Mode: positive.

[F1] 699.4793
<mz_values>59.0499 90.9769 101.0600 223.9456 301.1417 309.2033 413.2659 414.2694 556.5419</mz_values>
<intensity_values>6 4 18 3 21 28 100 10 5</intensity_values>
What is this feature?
Best ion formula, uncertain: C40H68NaO8+. RT = 2155 s

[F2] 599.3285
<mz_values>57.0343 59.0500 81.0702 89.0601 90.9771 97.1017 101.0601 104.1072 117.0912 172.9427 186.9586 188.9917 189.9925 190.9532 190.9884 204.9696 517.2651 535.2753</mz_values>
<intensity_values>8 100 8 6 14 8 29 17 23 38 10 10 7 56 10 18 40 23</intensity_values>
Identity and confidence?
Fragments with one fitting formula: 117.0912 C6H13O2+, 104.1072 C5H14NO+, 101.0601 C5H9O2+, 97.1017 C7H13+, 89.0601 C4H9O2+, 81.0702 C6H9+. Often a marker: 104.1072 (choline); isomers are possible. No confident formula. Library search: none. RT = 2165 s

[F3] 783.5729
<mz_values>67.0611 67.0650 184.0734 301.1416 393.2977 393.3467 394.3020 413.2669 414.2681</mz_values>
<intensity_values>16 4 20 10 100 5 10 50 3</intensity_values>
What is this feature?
C46H80NaO8+; most likely C46H80O8 as [M+Na]+. No structure assigned. This scan alone may not settle the call. (p = 0.77). RT = 2166 s.
Peak assignments: 184.0734 C9H12O4+•; 301.1416 C16H22NaO4+; 393.2977 C22H42NaO4+; 413.2669 C24H38NaO4+

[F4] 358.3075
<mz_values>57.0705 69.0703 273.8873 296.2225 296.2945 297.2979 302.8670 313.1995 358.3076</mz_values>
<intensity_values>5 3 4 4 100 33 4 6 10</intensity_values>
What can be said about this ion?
Best ion formula, uncertain: C22H41NNaO+. Another ion of the same compound would help confirm this. RT = 2169 s

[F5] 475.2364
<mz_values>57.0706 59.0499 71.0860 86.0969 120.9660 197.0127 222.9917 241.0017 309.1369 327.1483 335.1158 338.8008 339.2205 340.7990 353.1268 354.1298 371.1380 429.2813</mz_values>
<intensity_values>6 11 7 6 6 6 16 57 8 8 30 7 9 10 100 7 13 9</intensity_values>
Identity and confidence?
Fragments with one fitting formula: 86.0969 C5H12N+, 71.0860 C5H11+. No confident formula. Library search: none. RT = 2153 s

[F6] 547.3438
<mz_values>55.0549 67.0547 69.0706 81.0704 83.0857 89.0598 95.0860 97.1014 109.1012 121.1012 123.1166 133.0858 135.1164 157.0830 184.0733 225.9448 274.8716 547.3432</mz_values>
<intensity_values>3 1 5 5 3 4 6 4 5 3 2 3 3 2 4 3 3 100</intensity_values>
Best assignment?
Fragments with one fitting formula: 133.0858 C6H13O3+, 121.1012 C9H13+, 109.1012 C8H13+, 97.1014 C7H13+, 95.0860 C7H11+, 89.0598 C4H9O2+, 83.0857 C6H11+, 81.0704 C6H9+, 67.0547 C5H7+, 55.0549 C4H7+. Often a marker: 133.0858 (polyethylene glycol unit), 89.0598 (polyethylene glycol unit); isomers are possible. No confident formula. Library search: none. RT = 2160 s

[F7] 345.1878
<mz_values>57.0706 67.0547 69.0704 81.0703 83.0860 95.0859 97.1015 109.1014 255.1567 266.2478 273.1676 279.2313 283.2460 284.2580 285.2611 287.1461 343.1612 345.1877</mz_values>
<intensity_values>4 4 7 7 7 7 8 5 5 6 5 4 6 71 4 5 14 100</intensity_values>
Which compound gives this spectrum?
Fragments with one fitting formula: 109.1014 C8H13+, 97.1015 C7H13+, 95.0859 C7H11+, 83.0860 C6H11+, 81.0703 C6H9+, 69.0704 C5H9+, 67.0547 C5H7+, 57.0706 C4H9+. No confident formula. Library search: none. RT = 2159 s

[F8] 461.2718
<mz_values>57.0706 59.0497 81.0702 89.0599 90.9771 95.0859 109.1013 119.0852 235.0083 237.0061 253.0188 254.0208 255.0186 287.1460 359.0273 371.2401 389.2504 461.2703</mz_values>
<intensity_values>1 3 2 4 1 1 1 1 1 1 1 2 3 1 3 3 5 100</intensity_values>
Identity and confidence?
Fragments with one fitting formula: 109.1013 C8H13+, 95.0859 C7H11+, 89.0599 C4H9O2+, 81.0702 C6H9+, 59.0497 C3H7O+. Often a marker: 89.0599 (polyethylene glycol unit); isomers are possible. No confident formula. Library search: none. RT = 2162 s

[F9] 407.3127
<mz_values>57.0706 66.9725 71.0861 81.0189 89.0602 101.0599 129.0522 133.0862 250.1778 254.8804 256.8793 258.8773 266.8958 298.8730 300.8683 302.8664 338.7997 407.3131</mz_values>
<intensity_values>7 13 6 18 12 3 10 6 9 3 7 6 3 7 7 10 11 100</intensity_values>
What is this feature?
Ion formula C23H44NaO4+; adduct and structure open. Another ion of the same compound would help confirm this. RT = 2162 s

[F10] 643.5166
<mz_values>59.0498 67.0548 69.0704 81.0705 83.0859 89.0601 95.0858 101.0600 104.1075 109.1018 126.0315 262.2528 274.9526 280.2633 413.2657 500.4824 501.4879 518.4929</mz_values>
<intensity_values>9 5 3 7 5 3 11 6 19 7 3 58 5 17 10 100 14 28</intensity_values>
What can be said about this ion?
Tentatively CCCCCCCCCC=CCCC=CC(O)C(COP(=O)(O)CCN)NC(=O)CCCCCCCCCCCCCCC or a related isomer (C36H71N2O5P, [M+H]+). Class: Sphingolipids. (p = 0.52). RT = 2151 s.
Peak assignments: 59.0498 C3H7O+; 67.0548 C5H7+; 81.0705 C6H9+; 83.0859 C6H11+; 95.0858 C7H11+; 101.0600 C5H9O2+; 104.1075 C5H14NO+; 109.1018 C8H13+; 262.2528 C18H32N+; 280.2633 C18H34NO+; 500.4824 C34H62NO+ loss of C2H10NO4P
Candidates for C36H71N2O5P [M+H]+, with the chance of each: CCCCCCCCCC=CCCC=CC(O)C(COP(=O)(O)CCN)NC(=O)CCCCCCCCCCCCCCC, p=0.37; none of these, p=0.63

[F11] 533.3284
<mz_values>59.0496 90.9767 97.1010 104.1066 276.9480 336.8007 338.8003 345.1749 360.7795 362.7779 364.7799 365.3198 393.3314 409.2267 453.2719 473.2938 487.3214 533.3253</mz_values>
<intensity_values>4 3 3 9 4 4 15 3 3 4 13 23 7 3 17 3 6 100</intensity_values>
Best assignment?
Fragments with one fitting formula: 97.1010 C7H13+, 59.0496 C3H7O+. No confident formula. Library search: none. RT = 2161 s

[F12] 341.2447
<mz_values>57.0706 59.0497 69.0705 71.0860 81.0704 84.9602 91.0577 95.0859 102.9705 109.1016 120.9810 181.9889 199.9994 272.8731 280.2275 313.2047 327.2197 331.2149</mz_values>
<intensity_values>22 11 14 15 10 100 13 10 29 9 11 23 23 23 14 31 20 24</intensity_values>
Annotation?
Best ion formula, uncertain: C21H34NaO2+. Another ion of the same compound would help confirm this. RT = 2169 s

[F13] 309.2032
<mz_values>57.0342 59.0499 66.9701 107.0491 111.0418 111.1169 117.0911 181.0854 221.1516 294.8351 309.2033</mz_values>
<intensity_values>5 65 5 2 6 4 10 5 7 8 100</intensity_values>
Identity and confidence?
Tentatively 2,2,4-Trimethyl-1,3-pentadienol diisobutyrate, CC(C)C(=O)OCC(C)(C)C(OC(=O)C(C)C)C(C)C (C16H30O4, [M+Na]+). (p = 0.52). RT = 2168 s.
Peak assignments: 57.0342 C3H5O+; 59.0499 C3H7O+; 111.0418 C4H8NaO2+ loss of C12H22O2; 111.1169 C8H15+ loss of C8H15NaO4; 117.0911 C6H13O2+ loss of C10H17NaO2; 221.1516 C12H22NaO2+ loss of C4H8O2; 309.2033 precursor
Candidates for C16H30O4 [M+Na]+, with the chance of each: 2,2,4-Trimethyl-1,3-pentadienol diisobutyrate, CC(C)C(=O)OCC(C)(C)C(OC(=O)C(C)C)C(C)C, p=0.52; none of these, p=0.48

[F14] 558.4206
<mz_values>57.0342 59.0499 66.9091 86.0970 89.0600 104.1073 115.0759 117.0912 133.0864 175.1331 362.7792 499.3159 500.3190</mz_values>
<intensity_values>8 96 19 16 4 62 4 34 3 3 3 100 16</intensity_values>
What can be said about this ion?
Ion formula C27H60NO10+; adduct and structure open. Class: Organooxygen compounds. (p = 0.96). RT = 2160 s.
Peak assignments: 57.0342 C3H5O+; 59.0499 C3H7O+; 117.0912 C6H13O2+

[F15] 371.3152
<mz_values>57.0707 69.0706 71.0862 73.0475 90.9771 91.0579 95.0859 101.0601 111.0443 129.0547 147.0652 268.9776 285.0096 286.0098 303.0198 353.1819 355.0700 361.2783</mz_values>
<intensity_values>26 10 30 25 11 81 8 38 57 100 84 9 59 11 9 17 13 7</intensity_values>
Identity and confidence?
Tentatively Di(2-ethylhexyl) adipate, CCCCC(CC)COC(=O)CCCCC(=O)OCC(CC)CCCC (C22H42O4, [M+H]+). Class: Fatty Acyls. (p = 0.61). RT = 2164 s.
Peak assignments: 57.0707 C4H9+; 69.0706 C5H9+; 71.0862 C5H11+; 95.0859 C7H11+; 101.0601 C5H9O2+; 111.0443 C6H7O2+; 129.0547 C6H9O3+; 147.0652 C6H11O4+
Candidates for C22H42O4 [M+H]+, with the chance of each: Di(2-ethylhexyl) adipate, CCCCC(CC)COC(=O)CCCCC(=O)OCC(CC)CCCC, p=0.61; Dioctyl adipate, CCCCCCCCOC(=O)CCCCC(=O)OCCCCCCCC, p=0.07; none of these, p=0.32

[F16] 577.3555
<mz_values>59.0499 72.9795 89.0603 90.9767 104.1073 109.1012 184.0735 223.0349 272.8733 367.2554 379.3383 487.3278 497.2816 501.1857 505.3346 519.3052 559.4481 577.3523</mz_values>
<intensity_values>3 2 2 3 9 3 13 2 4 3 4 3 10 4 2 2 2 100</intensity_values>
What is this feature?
Fragments with one fitting formula: 109.1012 C8H13+, 104.1073 C5H14NO+, 89.0603 C4H9O2+. Often a marker: 104.1073 (choline), 89.0603 (polyethylene glycol unit); isomers are possible. No confident formula. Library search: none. RT = 2167 s

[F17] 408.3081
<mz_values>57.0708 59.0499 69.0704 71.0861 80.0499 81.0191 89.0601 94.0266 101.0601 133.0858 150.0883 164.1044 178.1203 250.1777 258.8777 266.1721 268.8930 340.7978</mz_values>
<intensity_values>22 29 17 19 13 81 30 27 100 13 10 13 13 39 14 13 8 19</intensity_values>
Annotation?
Fragments with one fitting formula: 133.0858 C6H13O3+, 101.0601 C5H9O2+, 89.0601 C4H9O2+, 80.0499 C5H6N+, 71.0861 C5H11+, 69.0704 C5H9+. Often a marker: 89.0601 (polyethylene glycol unit); isomers are possible. No confident formula. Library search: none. RT = 2155 s

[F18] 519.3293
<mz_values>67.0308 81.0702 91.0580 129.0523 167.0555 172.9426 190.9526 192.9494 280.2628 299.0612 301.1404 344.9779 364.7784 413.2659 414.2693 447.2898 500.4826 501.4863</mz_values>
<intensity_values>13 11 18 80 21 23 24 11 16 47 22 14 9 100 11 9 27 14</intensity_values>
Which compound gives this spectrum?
Fragments with one fitting formula: 81.0702 C6H9+. No confident formula. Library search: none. RT = 2151 s

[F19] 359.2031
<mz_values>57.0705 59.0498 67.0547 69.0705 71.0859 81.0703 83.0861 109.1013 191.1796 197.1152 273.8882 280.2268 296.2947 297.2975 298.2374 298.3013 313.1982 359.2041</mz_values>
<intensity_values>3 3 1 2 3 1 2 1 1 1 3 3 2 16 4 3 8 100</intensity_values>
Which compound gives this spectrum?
Losses from the precursor: CH2O2 to 313.1982. Fragments with one fitting formula: 109.1013 C8H13+, 83.0861 C6H11+, 81.0703 C6H9+, 71.0859 C5H11+, 69.0705 C5H9+, 67.0547 C5H7+, 59.0498 C3H7O+, 57.0705 C4H9+. No confident formula. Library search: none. RT = 2152 s

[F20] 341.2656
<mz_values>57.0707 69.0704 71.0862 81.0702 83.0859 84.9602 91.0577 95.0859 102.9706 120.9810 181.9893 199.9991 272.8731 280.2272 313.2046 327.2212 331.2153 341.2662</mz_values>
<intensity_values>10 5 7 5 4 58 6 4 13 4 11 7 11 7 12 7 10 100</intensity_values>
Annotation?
Fragments with one fitting formula: 95.0859 C7H11+, 83.0859 C6H11+, 81.0702 C6H9+, 71.0862 C5H11+, 69.0704 C5H9+. No confident formula. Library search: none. RT = 2168 s

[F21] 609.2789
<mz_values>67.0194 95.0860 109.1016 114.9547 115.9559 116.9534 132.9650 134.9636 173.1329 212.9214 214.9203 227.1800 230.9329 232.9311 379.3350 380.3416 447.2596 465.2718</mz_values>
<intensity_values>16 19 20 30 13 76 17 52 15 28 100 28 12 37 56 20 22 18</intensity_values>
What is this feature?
Fragments with one fitting formula: 173.1329 C13H17+, 109.1016 C8H13+, 95.0860 C7H11+. No confident formula. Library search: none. RT = 2162 s

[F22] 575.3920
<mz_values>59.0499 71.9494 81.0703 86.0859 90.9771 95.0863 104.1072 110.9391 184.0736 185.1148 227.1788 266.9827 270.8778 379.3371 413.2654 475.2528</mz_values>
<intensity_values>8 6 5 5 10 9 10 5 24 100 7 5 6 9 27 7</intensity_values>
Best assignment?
Fragments with one fitting formula: 104.1072 C5H14NO+, 95.0863 C7H11+, 81.0703 C6H9+. No confident formula. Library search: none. RT = 2153 s

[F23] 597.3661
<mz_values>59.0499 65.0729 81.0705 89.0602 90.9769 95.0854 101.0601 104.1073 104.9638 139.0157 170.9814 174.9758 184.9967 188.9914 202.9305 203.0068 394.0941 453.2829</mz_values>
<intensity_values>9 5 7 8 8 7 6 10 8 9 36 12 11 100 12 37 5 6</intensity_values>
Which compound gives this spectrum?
Fragments with one fitting formula: 104.1073 C5H14NO+, 101.0601 C5H9O2+, 95.0854 C7H11+, 89.0602 C4H9O2+, 81.0705 C6H9+. No confident formula. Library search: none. RT = 2162 s

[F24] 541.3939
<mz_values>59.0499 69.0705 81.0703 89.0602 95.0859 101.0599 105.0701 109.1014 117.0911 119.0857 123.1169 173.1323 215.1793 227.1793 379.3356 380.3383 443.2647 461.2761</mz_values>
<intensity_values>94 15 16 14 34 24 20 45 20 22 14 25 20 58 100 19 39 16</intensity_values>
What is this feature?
Ion formula C27H57O10+; adduct and structure open. Class: Organooxygen compounds. This scan alone may not settle the call. (p = 0.97). RT = 2157 s.
Peak assignments: 59.0499 C3H7O+; 69.0705 C5H9+; 81.0703 C6H9+; 89.0602 C4H9O2+; 95.0859 C7H11+; 101.0599 C5H9O2+; 105.0701 C8H9+; 109.1014 C8H13+; 117.0911 C6H13O2+; 119.0857 C9H11+; 123.1169 C9H15+; 173.1323 C13H17+; 215.1793 C16H23+; 227.1793 C17H23+

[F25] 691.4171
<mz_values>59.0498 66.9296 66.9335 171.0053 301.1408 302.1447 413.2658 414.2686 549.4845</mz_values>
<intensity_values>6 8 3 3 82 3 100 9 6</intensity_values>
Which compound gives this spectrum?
C40H60NaO8+; most likely C40H60O8 as [M+Na]+. No structure assigned. RT = 2153 s

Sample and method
Source: Bathymodiolus brooksi
Mass spectrometer: Q Exactive
Preparation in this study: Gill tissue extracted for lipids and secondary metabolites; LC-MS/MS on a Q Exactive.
Material: gill tissue
Data set: Bathymodiolus comp
MassIVE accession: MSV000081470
